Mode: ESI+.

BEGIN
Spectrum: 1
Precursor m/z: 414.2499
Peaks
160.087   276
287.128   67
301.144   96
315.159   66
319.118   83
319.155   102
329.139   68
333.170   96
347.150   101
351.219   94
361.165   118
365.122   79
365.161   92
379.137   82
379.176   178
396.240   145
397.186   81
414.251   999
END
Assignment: Ion formula C22H32N5O3+; adduct and structure open. Elutes at 6.5 min.

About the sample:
Source given for the study: environmental samples
Acquired on: Q Exactive
Preparation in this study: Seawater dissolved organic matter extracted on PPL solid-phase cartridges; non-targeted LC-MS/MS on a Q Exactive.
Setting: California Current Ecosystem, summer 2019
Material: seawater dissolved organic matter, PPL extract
Extract: PPL solid-phase extraction
Title: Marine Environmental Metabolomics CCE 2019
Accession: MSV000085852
